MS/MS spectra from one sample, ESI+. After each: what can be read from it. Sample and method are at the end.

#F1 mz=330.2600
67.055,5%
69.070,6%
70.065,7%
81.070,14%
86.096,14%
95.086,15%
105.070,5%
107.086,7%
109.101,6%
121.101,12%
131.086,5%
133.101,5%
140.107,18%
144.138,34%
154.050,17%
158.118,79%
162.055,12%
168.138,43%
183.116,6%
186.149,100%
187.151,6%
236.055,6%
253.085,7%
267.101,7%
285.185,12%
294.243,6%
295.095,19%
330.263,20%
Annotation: Fragments with one fitting formula: 121.101 C9H13+, 109.101 C8H13+, 107.086 C8H11+, 95.086 C7H11+, 86.096 C5H12N+, 81.070 C6H9+, 70.065 C4H8N+, 69.070 C5H9+. Formula: undetermined. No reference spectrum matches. Eluted at 3.4 min.

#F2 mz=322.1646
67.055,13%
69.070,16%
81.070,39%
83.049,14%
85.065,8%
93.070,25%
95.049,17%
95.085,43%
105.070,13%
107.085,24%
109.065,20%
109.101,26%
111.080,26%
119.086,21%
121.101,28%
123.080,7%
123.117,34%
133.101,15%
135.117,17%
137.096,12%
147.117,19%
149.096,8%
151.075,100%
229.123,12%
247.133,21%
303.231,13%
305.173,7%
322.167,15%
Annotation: Tentative composition C17H24NO5+. (p = 0.68). Eluted at 3.7 min.
Peak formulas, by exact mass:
  67.055 = C5H7+
  69.070 = C5H9+
  81.070 = C6H9+
  83.049 = C5H7O+
  85.065 = C5H9O+
  93.070 = C7H9+
  95.049 = C6H7O+
  95.085 = C7H11+
  105.070 = C8H9+
  107.085 = C8H11+
  109.065 = C7H9O+
  109.101 = C8H13+
  111.080 = C7H11O+
  119.086 = C9H11+
  121.101 = C9H13+
  123.080 = C8H11O+
  123.117 = C9H15+
  133.101 = C10H13+
  135.117 = C10H15+
  137.096 = C9H13O+
  147.117 = C11H15+
  149.096 = C10H13O+
  151.075 = C9H11O2+
  229.123 = C15H17O2+ (C2H7NO3 lost)
  247.133 = C15H19O3+ (C2H5NO2 lost)
  322.167 = C17H24NO5+ (precursor)

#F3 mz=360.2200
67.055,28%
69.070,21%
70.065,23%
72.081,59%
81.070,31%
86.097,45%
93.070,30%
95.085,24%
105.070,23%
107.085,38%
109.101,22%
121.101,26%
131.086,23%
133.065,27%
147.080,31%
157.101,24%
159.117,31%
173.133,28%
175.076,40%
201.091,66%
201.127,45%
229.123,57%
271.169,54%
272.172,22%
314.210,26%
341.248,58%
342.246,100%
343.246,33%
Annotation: Fragments with one fitting formula: 173.133 C13H17+, 159.117 C12H15+, 157.101 C12H13+, 131.086 C10H11+, 121.101 C9H13+, 109.101 C8H13+, 107.085 C8H11+, 105.070 C8H9+, 95.085 C7H11+, 93.070 C7H9+, 86.097 C5H12N+, 81.070 C6H9+, 72.081 C4H10N+, 70.065 C4H8N+, 69.070 C5H9+, 67.055 C5H7+. Commonly read as 86.097 (leucine or isoleucine immonium), 70.065 (proline immonium), though other structures fit. Formula: undetermined. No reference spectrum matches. Eluted at 3.7 min.

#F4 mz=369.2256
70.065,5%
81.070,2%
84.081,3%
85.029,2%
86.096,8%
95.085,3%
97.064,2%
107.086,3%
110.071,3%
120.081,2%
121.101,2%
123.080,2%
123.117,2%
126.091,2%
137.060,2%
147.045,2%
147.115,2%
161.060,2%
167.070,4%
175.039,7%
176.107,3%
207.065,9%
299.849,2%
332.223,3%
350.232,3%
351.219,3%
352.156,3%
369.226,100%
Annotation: Fragments with one fitting formula: 126.091 C7H12NO+, 123.117 C9H15+, 123.080 C8H11O+, 121.101 C9H13+, 120.081 C8H10N+, 110.071 C5H8N3+, 107.086 C8H11+, 95.085 C7H11+, 86.096 C5H12N+, 85.029 C4H5O2+, 84.081 C5H10N+, 81.070 C6H9+, 70.065 C4H8N+. Commonly read as 120.081 (phenylalanine immonium), 110.071 (histidine immonium), 86.096 (leucine or isoleucine immonium), though other structures fit. Formula: undetermined. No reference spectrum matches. Eluted at 3.1 min.

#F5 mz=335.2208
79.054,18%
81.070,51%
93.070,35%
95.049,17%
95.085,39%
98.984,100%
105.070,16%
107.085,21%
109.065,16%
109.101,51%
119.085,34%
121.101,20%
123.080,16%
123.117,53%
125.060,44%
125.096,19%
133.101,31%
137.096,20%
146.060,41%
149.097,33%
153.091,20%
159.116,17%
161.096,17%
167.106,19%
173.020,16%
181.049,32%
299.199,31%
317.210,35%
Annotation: Losses from the precursor: H2O to 317.210, 2 H2O to 299.199. Fragments with one fitting formula: 149.097 C10H13O+, 137.096 C9H13O+, 133.101 C10H13+, 125.096 C8H13O+, 125.060 C7H9O2+, 123.117 C9H15+, 123.080 C8H11O+, 121.101 C9H13+, 119.085 C9H11+, 109.101 C8H13+, 109.065 C7H9O+, 107.085 C8H11+, 105.070 C8H9+, 95.085 C7H11+, 95.049 C6H7O+, 93.070 C7H9+, 81.070 C6H9+, 79.054 C6H7+. Formula: undetermined. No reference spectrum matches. Eluted at 3.6 min.

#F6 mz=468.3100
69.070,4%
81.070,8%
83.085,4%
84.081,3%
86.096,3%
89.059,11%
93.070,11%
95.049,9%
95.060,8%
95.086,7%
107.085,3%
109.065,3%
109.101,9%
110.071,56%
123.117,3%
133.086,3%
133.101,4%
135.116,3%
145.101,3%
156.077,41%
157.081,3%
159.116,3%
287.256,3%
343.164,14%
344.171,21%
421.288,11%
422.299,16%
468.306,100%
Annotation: Fragments with one fitting formula: 159.116 C12H15+, 156.077 C6H10N3O2+, 145.101 C11H13+, 135.116 C10H15+, 133.101 C10H13+, 133.086 C6H13O3+, 123.117 C9H15+, 110.071 C5H8N3+, 109.101 C8H13+, 109.065 C7H9O+, 107.085 C8H11+, 95.086 C7H11+, 95.060 C5H7N2+, 95.049 C6H7O+, 93.070 C7H9+, 89.059 C4H9O2+, 86.096 C5H12N+, 84.081 C5H10N+, 83.085 C6H11+, 81.070 C6H9+, 69.070 C5H9+. Commonly read as 110.071 (histidine immonium), 89.059 (polyethylene glycol unit), though other structures fit. Formula: undetermined. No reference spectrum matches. Eluted at 3.9 min.

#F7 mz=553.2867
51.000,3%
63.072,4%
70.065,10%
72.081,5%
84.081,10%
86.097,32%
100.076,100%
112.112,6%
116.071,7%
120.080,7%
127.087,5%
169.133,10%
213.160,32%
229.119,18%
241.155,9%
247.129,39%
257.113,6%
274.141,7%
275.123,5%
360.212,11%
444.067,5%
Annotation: Tentative composition C26H41N4O9+. (p = 0.50). Eluted at 3.1 min.
Peak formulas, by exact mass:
  70.065 = C4H8N+
  72.081 = C4H10N+
  84.081 = C5H10N+
  86.097 = C5H12N+
  100.076 = C5H10NO+
  112.112 = C7H14N+
  116.071 = C5H10NO2+
  120.080 = C8H10N+
  127.087 = C6H11N2O+
  169.133 = C9H17N2O+
  213.160 = C11H21N2O2+
  229.119 = C10H17N2O4+
  241.155 = C12H21N2O3+
  247.129 = C10H19N2O5+
  257.113 = C11H17N2O5+
  275.123 = C11H19N2O6+
  360.212 = C16H30N3O6+

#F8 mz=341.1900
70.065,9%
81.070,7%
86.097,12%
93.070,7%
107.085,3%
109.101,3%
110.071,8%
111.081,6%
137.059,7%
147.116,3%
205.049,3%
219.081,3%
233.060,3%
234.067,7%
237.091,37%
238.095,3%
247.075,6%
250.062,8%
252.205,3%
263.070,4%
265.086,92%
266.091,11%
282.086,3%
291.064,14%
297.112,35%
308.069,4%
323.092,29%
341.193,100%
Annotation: Fragments with one fitting formula: 111.081 C7H11O+, 110.071 C5H8N3+, 93.070 C7H9+, 86.097 C5H12N+, 81.070 C6H9+, 70.065 C4H8N+. Formula: undetermined. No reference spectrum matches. Eluted at 3.1 min.

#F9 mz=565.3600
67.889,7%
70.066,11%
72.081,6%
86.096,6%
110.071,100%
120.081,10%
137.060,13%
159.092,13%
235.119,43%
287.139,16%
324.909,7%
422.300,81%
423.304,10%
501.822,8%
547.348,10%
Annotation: Fragments with one fitting formula: 120.081 C8H10N+, 110.071 C5H8N3+, 86.096 C5H12N+, 72.081 C4H10N+, 70.066 C4H8N+. Commonly read as 110.071 (histidine immonium), though other structures fit. Formula: undetermined. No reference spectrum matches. Eluted at 3.8 min.

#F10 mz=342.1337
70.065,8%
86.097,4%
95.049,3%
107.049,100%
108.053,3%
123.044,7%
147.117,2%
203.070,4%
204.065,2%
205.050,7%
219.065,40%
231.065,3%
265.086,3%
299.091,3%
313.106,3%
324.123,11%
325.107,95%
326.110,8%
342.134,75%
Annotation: C19H20NO5+; most likely C19H19NO5 as [M+H]+. No structure assigned. (p = 0.85). Eluted at 3.2 min.
Peak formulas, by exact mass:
  70.065 = C4H8N+
  86.097 = C5H12N+
  107.049 = C7H7O+
  123.044 = C7H7O2+
  203.070 = C12H11O3+
  205.050 = C11H9O4+
  219.065 = C12H11O4+
  324.123 = C19H18NO4+ (H2O lost)
  325.107 = C19H17O5+ (NH3 lost)
  342.134 = C19H20NO5+ (precursor)
Chance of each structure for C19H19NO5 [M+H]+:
  O=C1CC(c2ccc(O)cc2)Oc2cc(O)c(C3CCCN3)c(O)c21: 0.37
  O=C1c2c(cc(O)c(C3CCCN3)c2O)OCC1c1ccc(O)cc1 (in silico): 0.06
  something else: 0.57

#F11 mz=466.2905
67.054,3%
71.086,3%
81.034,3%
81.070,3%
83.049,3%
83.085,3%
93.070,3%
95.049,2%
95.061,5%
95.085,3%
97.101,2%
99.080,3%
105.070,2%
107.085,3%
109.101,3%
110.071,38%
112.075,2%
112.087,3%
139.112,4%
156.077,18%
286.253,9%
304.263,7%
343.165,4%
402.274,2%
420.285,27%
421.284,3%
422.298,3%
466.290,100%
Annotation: Tentative composition C24H40N3O6+. (p = 0.64). Eluted at 3.9 min.
Peak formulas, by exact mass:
  67.054 = C5H7+
  71.086 = C5H11+
  81.034 = C5H5O+
  81.070 = C6H9+
  83.049 = C5H7O+
  83.085 = C6H11+
  93.070 = C7H9+
  95.049 = C6H7O+
  95.061 = C5H7N2+
  95.085 = C7H11+
  97.101 = C7H13+
  99.080 = C6H11O+
  105.070 = C8H9+
  107.085 = C8H11+
  109.101 = C8H13+
  110.071 = C5H8N3+
  112.087 = C5H10N3+
  139.112 = C9H15O+
  156.077 = C6H10N3O2+
  286.253 = C20H32N+
  304.263 = C20H34NO+
  402.274 = C23H36N3O3+ (CH2O2 + H2O lost)
  420.285 = C23H38N3O4+ (CH2O2 lost)
  466.290 = C24H40N3O6+ (precursor)

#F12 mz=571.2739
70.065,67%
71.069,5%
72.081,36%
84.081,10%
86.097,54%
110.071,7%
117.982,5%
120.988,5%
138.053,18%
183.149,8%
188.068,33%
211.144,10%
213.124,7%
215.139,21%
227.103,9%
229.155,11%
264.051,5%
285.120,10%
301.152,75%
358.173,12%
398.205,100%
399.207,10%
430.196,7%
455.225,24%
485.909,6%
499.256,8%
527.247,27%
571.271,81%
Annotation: Tentative composition C27H40N4NaO8+. This ion alone may not settle the call. (p = 0.64). Eluted at 3.2 min.
Peak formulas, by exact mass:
  70.065 = C4H8N+
  72.081 = C4H10N+
  84.081 = C5H10N+
  86.097 = C5H12N+
  110.071 = C5H8N3+
  138.053 = C5H9NNaO2+
  183.149 = C10H19N2O+
  188.068 = C9H11NNaO2+
  211.144 = C11H19N2O2+
  213.124 = C10H17N2O3+
  215.139 = C10H19N2O3+
  227.103 = C10H15N2O4+
  229.155 = C11H21N2O3+
  264.051 = C12H10NO6+
  301.152 = C15H22N2NaO3+
  358.173 = C17H25N3NaO4+
  398.205 = C20H29N3NaO4+
  455.225 = C22H32N4NaO5+
  499.256 = C26H35N4O6+ (CH5NaO2 lost)
  527.247 = C25H36N4NaO7+ (C2H4O lost)
  571.271 = C27H40N4NaO8+ (precursor)

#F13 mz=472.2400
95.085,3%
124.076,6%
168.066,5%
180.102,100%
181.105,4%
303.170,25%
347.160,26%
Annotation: Fragments with one fitting formula: 168.066 C8H10NO3+, 124.076 C7H10NO+. Formula: undetermined. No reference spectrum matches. Eluted at 3.8 min.

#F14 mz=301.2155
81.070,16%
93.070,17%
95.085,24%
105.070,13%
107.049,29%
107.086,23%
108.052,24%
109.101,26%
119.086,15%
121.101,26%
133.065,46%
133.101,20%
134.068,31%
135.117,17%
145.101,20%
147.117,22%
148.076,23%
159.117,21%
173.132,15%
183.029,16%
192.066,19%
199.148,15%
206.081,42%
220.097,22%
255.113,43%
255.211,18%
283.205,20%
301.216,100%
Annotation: Losses from the precursor: H2O to 283.205, CH2O2 to 255.211. Fragments with one fitting formula: 173.132 C13H17+, 159.117 C12H15+, 147.117 C11H15+, 145.101 C11H13+, 135.117 C10H15+, 133.101 C10H13+, 121.101 C9H13+, 119.086 C9H11+, 109.101 C8H13+, 107.086 C8H11+, 107.049 C7H7O+, 105.070 C8H9+, 95.085 C7H11+, 93.070 C7H9+, 81.070 C6H9+. Formula: undetermined. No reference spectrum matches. Eluted at 3.6 min.

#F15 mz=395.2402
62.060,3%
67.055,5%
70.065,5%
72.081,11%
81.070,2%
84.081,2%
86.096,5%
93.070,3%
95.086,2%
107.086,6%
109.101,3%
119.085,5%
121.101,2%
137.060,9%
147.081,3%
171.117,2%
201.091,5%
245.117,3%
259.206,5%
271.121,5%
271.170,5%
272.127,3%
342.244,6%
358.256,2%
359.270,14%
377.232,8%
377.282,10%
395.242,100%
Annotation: Fragments with one fitting formula: 171.117 C13H15+, 121.101 C9H13+, 119.085 C9H11+, 109.101 C8H13+, 107.086 C8H11+, 95.086 C7H11+, 93.070 C7H9+, 86.096 C5H12N+, 84.081 C5H10N+, 81.070 C6H9+, 72.081 C4H10N+, 70.065 C4H8N+, 67.055 C5H7+, 62.060 C2H8NO+. Commonly read as 86.096 (leucine or isoleucine immonium), 84.081 (lysine or pipecolate immonium), 70.065 (proline immonium), though other structures fit. Formula: undetermined. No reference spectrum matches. Eluted at 3.7 min.

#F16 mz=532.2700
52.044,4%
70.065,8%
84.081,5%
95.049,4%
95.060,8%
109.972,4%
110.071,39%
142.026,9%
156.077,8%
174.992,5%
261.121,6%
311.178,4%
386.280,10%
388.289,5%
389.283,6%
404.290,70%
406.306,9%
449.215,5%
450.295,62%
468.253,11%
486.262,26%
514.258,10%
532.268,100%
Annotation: Fragments with one fitting formula: 156.077 C6H10N3O2+, 110.071 C5H8N3+, 95.060 C5H7N2+, 95.049 C6H7O+, 84.081 C5H10N+, 70.065 C4H8N+. Commonly read as 110.071 (histidine immonium), though other structures fit. Ranked ion formulas (unconfirmed): C24H42N3O8S+ 0.16. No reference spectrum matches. Eluted at 3.8 min.

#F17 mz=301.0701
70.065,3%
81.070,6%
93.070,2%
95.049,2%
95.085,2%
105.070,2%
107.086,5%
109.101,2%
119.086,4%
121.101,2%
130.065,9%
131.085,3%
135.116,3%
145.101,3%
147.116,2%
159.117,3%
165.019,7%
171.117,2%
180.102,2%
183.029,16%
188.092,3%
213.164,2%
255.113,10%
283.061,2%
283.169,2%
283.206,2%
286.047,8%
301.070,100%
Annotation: Losses from the precursor: H2O to 283.061. Fragments with one fitting formula: 145.101 C11H13+, 131.085 C10H11+, 130.065 C9H8N+, 107.086 C8H11+, 105.070 C8H9+, 95.085 C7H11+, 95.049 C6H7O+, 93.070 C7H9+, 81.070 C6H9+, 70.065 C4H8N+. Commonly read as 130.065 (indole methylene), 70.065 (proline immonium), though other structures fit. Formula: undetermined. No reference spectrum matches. Eluted at 3.4 min.

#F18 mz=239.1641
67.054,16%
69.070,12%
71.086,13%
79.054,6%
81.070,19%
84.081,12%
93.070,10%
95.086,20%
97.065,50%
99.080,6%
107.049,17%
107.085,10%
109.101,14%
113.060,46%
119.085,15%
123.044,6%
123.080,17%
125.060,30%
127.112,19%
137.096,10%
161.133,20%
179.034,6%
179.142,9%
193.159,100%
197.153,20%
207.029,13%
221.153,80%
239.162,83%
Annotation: Losses from the precursor: H2O to 221.153, C2H2O to 197.153, CH2O2 to 193.159. Fragments with one fitting formula: 161.133 C12H17+, 137.096 C9H13O+, 127.112 C8H15O+, 125.060 C7H9O2+, 123.080 C8H11O+, 123.044 C7H7O2+, 119.085 C9H11+, 113.060 C6H9O2+, 109.101 C8H13+, 107.085 C8H11+, 107.049 C7H7O+, 99.080 C6H11O+, 97.065 C6H9O+, 95.086 C7H11+, 93.070 C7H9+, 81.070 C6H9+, 79.054 C6H7+, 71.086 C5H11+, 69.070 C5H9+, 67.054 C5H7+. Formula: undetermined. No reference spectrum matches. Eluted at 3.8 min.

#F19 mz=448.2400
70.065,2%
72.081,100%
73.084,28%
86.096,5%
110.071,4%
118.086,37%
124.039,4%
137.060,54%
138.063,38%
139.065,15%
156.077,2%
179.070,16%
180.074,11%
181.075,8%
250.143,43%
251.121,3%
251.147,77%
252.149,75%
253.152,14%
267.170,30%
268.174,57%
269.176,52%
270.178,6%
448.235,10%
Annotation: Fragments with one fitting formula: 118.086 C5H12NO2+, 72.081 C4H10N+. Formula: undetermined. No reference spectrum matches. Eluted at 3.4 min.

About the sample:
Organism: Homo sapiens
MS platform: Q Exactive
Study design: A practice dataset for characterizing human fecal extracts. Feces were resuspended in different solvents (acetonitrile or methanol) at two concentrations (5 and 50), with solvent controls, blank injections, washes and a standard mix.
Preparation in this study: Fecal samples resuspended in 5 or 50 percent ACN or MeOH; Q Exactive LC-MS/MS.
Sample metadata: extract: 5% methanol; material: feces
Dataset: Fecal characterization test dataset
